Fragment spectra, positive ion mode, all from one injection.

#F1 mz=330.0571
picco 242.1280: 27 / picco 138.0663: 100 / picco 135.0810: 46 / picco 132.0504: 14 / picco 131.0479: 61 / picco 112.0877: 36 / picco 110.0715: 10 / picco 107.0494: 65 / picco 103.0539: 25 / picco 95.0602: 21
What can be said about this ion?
Tentative formulas, best first: C11H12N3O9+, score 0.25. RT 244 s.

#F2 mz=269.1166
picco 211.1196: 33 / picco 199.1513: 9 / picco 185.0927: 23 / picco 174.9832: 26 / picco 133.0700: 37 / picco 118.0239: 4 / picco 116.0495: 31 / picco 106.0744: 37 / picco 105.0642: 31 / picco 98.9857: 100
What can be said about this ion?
Best ion formula, uncertain: C17H17O3+. This scan alone may not settle the call. Much of the strong signal is not assigned to this ion. RT 355 s.

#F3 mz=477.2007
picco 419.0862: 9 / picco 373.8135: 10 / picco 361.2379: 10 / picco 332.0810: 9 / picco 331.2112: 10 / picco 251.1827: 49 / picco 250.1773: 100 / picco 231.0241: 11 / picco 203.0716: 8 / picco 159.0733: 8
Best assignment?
No confident match or formula. RT 288 s.

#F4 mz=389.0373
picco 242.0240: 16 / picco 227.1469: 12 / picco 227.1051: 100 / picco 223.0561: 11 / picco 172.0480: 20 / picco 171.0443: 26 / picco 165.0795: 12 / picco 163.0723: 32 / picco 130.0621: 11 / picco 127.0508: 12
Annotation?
Tentative formulas, best first: C16H13N4O4S2+, score 0.09. RT 309 s.

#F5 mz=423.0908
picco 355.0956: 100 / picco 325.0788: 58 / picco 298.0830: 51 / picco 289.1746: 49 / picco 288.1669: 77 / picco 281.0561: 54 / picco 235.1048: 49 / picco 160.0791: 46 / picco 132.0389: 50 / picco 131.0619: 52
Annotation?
Tentative formulas, best first: C18H25ClKN2O3S+, score 0.59. Top candidate: [M+K]+ of C18H25ClN2O3S. Under C18H25ClKN2O3S+: fragments: 355.0956 C18H21ClKN2O+, 289.1746 C17H25N2S+, 235.1048 C10H20ClN2S+, 160.0791 C7H14NOS+. RT 262 s.

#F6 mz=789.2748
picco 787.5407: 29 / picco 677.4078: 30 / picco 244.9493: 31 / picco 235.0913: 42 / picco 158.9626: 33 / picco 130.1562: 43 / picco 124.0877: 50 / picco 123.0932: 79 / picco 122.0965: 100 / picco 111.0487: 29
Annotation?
Small ions: 123.0932 C7H11N2+. RT 511 s.

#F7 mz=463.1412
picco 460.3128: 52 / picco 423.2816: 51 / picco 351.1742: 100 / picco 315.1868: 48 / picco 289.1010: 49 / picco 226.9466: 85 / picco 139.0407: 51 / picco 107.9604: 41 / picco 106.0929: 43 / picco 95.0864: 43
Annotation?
Losses from the precursor: C12H20O10 to 139.0407. Small ions: 95.0864 C7H11+. RT 468 s.

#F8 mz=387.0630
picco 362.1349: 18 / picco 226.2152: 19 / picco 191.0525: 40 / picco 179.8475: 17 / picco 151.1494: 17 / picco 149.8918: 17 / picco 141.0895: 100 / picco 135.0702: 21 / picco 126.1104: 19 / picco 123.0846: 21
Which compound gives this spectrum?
Small ions: 151.1494 C11H19+. RT 341 s.

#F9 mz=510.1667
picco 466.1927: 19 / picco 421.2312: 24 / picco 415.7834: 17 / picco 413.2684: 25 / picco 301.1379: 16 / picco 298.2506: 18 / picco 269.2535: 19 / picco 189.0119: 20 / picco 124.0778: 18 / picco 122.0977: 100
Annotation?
Small ions: 124.0778 C7H10NO+, 122.0977 C8H12N+. RT 484 s.

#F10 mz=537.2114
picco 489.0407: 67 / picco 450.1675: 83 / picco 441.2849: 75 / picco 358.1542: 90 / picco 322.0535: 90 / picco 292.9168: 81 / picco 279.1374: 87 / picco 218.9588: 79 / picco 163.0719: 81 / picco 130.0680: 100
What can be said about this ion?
Best ion formula, uncertain: C29H30N4NaO5+. Another ion of the same compound would help confirm this. RT 298 s.

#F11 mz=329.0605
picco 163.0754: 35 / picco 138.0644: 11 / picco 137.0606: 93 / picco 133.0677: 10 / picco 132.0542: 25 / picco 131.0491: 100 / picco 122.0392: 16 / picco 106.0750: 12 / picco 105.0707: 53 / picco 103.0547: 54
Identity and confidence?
Tentative formulas, best first: C13H17N2O4S2+, score 0.22. RT 290 s.

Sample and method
MS platform: maXis
Study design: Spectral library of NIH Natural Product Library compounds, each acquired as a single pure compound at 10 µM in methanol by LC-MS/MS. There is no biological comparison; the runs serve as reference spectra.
Sample: method: Bruker maXis qTOF, positive ESI, C18 reversed phase LC-MS/MS; run type: standard
Data set: NIH Natural Products Library
